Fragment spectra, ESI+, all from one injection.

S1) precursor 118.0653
[[53.039,10%] "C4H5+ (loss of C4H3N)" / [55.055,6%] / [57.070,6%] / [58.065,7%] / [59.073,6%] / [72.044,6%] / [72.081,52%] / [91.054,100%] "C7H7+ (loss of HCN)" / [95.049,17%] / [100.076,6%] / [100.112,5%] / [118.065,75%] "C8H8N+ (precursor)"]
Call: Ion formula probably C8H8N+. Likely class: Benzene and substituted derivatives. RT = 2.7 min

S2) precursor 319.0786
[[86.096,2%] / [111.005,9%] "C3H4NaO3+" / [111.055,2%] / [120.057,3%] "C8H8O+•" / [139.073,2%] "C6H12NaO2+ (loss of C8H4O5)" / [151.039,2%] "C8H7O3+ (loss of C6H9NaO4)" / [151.073,2%] "C7H12NaO2+ (loss of C7H4O5)" / [163.073,2%] "C8H12NaO2+ (loss of C6H4O5)" / [173.021,6%] "C8H6NaO3+ (loss of C6H10O4)" / [175.123,2%] / [179.107,2%] "C11H15O2+ (loss of C3HNaO5)" / [191.070,3%] "C11H11O3+ (loss of C3H5NaO4)" / [193.948,2%] / [195.026,10%] "C7H8NaO5+ (loss of C7H8O2)" / [196.035,2%] / [213.053,2%] "C11H10NaO3+ (loss of C3H6O4)" / [231.063,5%] "C11H12NaO4+ (loss of C3H4O3)" / [239.068,5%] "C13H12NaO3+ (loss of CH4O4)" / [241.013,4%] / [242.041,2%] / [256.024,2%] / [256.050,2%] / [257.079,6%] "C13H14NaO4+ (loss of CH2O3)" / [259.107,2%] / [272.081,10%] / [273.084,2%] / [274.037,3%] / [279.042,4%] / [279.086,6%] "C14H15O6+ (loss of HNaO)" / [283.058,3%] / [287.019,3%] / [290.092,2%] / [301.068,19%] "C14H14NaO6+ (loss of H2O)" / [302.070,2%] / [302.101,3%] / [319.079,100%] "C14H16NaO7+ (precursor)"]
Call: C14H16NaO7+; most likely C14H16O7 as [M+Na]+. No structure assigned. This scan alone may not settle the call. RT = 2.8 min

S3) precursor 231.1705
[[57.034,19%] "C3H5O+ (loss of C8H18N2O2)" / [57.070,79%] "C4H9+ (loss of C7H14N2O3)" / [58.065,74%] "C3H8N+ (loss of C8H15NO3)" / [62.060,22%] "C2H8NO+ (loss of C9H15NO2)" / [67.054,17%] "C5H7+ (loss of C6H16N2O3)" / [69.070,22%] "C5H9+ (loss of C6H14N2O3)" / [72.081,35%] "C4H10N+ (loss of C7H13NO3)" / [80.026,23%] "C5H4O+•" / [81.070,39%] "C6H9+ (loss of C5H14N2O3)" / [82.023,19%] / [85.029,15%] "C4H5O2+ (loss of C7H18N2O)" / [85.065,29%] "C5H9O+ (loss of C6H14N2O2)" / [86.096,88%] "C5H12N+ (loss of C6H11NO3)" / [88.076,23%] "C4H10NO+ (loss of C7H13NO2)" / [93.070,15%] "C7H9+ (loss of C4H14N2O3)" / [95.086,13%] "C7H11+ (loss of C4H12N2O3)" / [97.065,17%] "C6H9O+ (loss of C5H14N2O2)" / [102.055,100%] "C4H8NO2+ (loss of C7H15NO)" / [102.091,41%] "C5H12NO+ (loss of C6H11NO2)" / [111.080,16%] "C7H11O+ (loss of C4H12N2O2)" / [120.058,94%] "C8H8O+•" / [122.054,58%] / [123.117,79%] "C9H15+ (loss of C2H8N2O3)" / [125.023,76%] "C6H5O3+ (loss of C5H18N2)" / [127.039,17%] "C6H7O3+ (loss of C5H16N2)" / [139.076,15%] "C8H11O2+ (loss of C3H12N2O)" / [149.096,29%] "C10H13O+ (loss of CH10N2O2)" / [167.106,18%] "C10H15O2+ (loss of CH8N2O)" / [175.075,30%] / [185.118,15%] "C10H17O3+ (loss of CH6N2)" / [186.112,21%] "C9H16NO3+ (loss of C2H7N)" / [191.069,18%] / [195.102,30%] / [196.133,43%] "C11H18NO2+ (loss of H2O + NH3)" / [203.070,56%] / [214.144,98%] "C11H20NO3+ (loss of NH3)"]
Call: C11H23N2O3+; most likely C11H19NO3 as [M+NH4]+. No structure assigned. RT = 2.8 min

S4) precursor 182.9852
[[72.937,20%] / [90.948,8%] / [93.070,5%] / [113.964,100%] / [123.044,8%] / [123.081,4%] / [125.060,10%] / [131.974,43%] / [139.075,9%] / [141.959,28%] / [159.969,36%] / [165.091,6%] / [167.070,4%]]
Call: Reads as inorganic or metal-containing ion. RT = 2.7 min

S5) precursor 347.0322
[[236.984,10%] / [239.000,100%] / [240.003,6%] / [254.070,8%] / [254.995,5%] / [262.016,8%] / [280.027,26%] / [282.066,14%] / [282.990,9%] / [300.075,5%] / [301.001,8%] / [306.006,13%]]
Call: Probably not a sample metabolite as such: iron adduct ion, FeC14H15N2O5+. RT = 2.7 min

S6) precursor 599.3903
[[81.070,5%] "C6H9+" / [84.081,32%] "C5H10N+" / [102.091,17%] "C5H12NO+" / [115.039,4%] "C5H7O3+" / [123.117,23%] "C9H15+" / [128.107,4%] "C7H14NO+" / [159.065,11%] "C7H11O4+" / [166.159,11%] "C11H20N+" / [184.170,70%] "C11H22NO+" / [185.173,4%] / [202.107,11%] "C9H16NO4+" / [216.123,70%] "C10H18NO4+" / [217.126,3%] / [227.139,4%] "C11H19N2O3+" / [242.139,4%] "C12H20NO4+" / [245.150,5%] "C11H21N2O4+" / [285.181,9%] "C14H25N2O4+" / [298.201,40%] "C16H28NO4+" / [299.205,3%] / [302.196,7%] "C15H28NO5+" / [385.270,10%] "C20H37N2O5+" / [499.302,9%] "C25H43N2O8+ (loss of C6H12O)" / [599.390,100%] "C31H55N2O9+ (precursor)"]
Call: Ion formula probably C31H55N2O9+. RT = 2.9 min

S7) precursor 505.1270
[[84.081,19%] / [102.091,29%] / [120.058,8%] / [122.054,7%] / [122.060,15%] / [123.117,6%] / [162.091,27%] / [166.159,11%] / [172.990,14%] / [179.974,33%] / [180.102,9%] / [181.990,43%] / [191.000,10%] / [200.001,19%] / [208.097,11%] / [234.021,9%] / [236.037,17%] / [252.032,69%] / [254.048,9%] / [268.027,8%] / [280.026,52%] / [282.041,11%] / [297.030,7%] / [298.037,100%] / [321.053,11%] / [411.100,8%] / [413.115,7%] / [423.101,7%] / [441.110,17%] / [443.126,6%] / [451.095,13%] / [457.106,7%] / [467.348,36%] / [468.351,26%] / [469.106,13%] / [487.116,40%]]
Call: Probably not a sample metabolite as such: iron adduct ion, FeC16H35NO11S+. RT = 2.7 min

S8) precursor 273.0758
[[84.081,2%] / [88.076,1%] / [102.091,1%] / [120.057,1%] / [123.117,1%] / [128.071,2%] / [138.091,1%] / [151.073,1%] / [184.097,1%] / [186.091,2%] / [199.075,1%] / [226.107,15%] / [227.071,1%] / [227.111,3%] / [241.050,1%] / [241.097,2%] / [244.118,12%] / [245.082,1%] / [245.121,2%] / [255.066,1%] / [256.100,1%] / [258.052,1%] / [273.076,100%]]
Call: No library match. No confident formula. By mass alone: 138.091 C8H12NO+, 128.071 C6H10NO2+, 84.081 C5H10N+. RT = 2.9 min

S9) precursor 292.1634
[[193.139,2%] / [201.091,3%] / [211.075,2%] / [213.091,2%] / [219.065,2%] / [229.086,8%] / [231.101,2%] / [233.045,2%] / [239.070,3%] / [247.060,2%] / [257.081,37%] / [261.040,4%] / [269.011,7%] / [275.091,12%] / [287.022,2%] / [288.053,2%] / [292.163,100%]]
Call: Ion formula probably C13H23N3NaO3+. Another ion of the same compound would help confirm this. RT = 2.7 min

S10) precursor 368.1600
[[119.049,5%] "C8H7O+" / [130.065,12%] "C9H8N+" / [132.081,6%] "C9H10N+" / [136.076,100%] "C8H10NO+" / [137.079,4%] / [144.081,13%] "C10H10N+" / [146.060,4%] "C9H8NO+" / [159.092,30%] "C10H11N2+" / [170.060,6%] "C11H8NO+ (loss of C9H14N2O3)" / [188.071,44%] "C11H10NO2+ (loss of C9H12N2O2)" / [205.097,25%] "C11H13N2O2+ (loss of C9H9NO2)" / [351.134,11%] "C20H19N2O4+ (loss of NH3)" / [368.162,10%] "C20H22N3O4+ (precursor)"]
Call: Likely YW dipeptide, NC(Cc1ccc(O)cc1)C(=O)NC(Cc1c[nH]c2ccccc12)C(=O)O or a close isomer (C20H21N3O4, [M+H]+). Likely class: Carboxylic acids and derivatives. RT = 2.8 min.
Structure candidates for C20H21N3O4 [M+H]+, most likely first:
YW dipeptide, NC(Cc1ccc(O)cc1)C(=O)NC(Cc1c[nH]c2ccccc12)C(=O)O (0.73)
none of these (0.27)

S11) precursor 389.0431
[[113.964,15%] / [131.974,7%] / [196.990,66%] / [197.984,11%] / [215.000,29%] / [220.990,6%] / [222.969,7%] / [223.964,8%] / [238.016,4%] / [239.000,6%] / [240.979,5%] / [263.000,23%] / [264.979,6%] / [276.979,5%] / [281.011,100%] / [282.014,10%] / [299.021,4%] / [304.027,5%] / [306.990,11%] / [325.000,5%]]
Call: Probably not a sample metabolite as such: iron adduct ion, FeC16H17N2O6+. RT = 2.8 min

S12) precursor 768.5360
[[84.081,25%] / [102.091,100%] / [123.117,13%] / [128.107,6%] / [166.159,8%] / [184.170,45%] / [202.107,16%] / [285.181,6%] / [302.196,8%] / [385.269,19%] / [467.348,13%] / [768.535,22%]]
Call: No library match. No confident formula. By mass alone: 166.159 C11H20N+, 128.107 C7H14NO+, 123.117 C9H15+, 102.091 C5H12NO+, 84.081 C5H10N+. RT = 2.7 min

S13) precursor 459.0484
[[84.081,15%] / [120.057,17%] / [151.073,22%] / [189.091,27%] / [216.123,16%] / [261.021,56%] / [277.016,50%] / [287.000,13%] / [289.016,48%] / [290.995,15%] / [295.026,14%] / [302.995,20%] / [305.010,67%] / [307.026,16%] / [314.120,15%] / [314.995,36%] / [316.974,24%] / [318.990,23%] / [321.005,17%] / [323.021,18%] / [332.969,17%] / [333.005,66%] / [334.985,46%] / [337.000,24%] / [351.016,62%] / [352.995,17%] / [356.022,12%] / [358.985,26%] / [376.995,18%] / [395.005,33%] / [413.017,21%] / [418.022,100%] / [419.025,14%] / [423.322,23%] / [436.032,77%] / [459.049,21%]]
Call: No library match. No confident formula. By mass alone: 84.081 C5H10N+. RT = 2.8 min

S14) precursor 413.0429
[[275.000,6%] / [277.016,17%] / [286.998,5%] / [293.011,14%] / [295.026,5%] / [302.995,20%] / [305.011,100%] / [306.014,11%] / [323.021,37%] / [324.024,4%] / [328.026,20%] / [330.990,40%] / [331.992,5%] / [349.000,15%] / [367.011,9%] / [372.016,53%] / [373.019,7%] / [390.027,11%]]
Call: Probably not a sample metabolite as such: iron adduct ion, FeC18H17N2O6+. RT = 2.9 min

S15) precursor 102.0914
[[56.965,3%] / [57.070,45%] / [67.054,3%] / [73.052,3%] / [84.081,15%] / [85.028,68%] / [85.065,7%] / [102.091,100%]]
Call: Ion formula C5H12NO+; adduct and structure open. RT = 2.8 min

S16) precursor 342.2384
[[70.065,13%] "C4H8N+" / [86.096,100%] "C5H12N+" / [116.071,85%] "C5H10NO2+" / [199.181,52%] "C11H23N2O+ (loss of C6H9NO3)" / [227.175,20%] "C12H23N2O2+ (loss of C5H9NO2)"]
Call: Tentatively Ile-Ile-Pro, CCC(C)C(N)C(=O)NC(C(=O)N1CCCC1C(=O)O)C(C)CC or a related isomer (C17H31N3O4, [M+H]+). Likely class: Carboxylic acids and derivatives. RT = 2.7 min.
Structure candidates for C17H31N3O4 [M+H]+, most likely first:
Ile-Ile-Pro, CCC(C)C(N)C(=O)NC(C(=O)N1CCCC1C(=O)O)C(C)CC (0.25)
Ile-Leu-Pro, CCC(C)C(N)C(=O)NC(CC(C)C)C(=O)N1CCCC1C(=O)O (0.08)
Leu-Ile-Pro, CCC(C)C(NC(=O)C(N)CC(C)C)C(=O)N1CCCC1C(=O)O (0.05)
Leu-Leu-Pro, CC(C)CC(N)C(=O)NC(CC(C)C)C(=O)N1CCCC1C(=O)O (0.05)
none of these (0.57)

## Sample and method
Organism or sample type: Alternaria
MS platform: Q Exactive
Extract: ethyl acetate
Material: fungal culture extract
Method: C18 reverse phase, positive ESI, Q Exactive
Time: 3 weeks
Project: Chemical and Genetic Fungal Diversity
MassIVE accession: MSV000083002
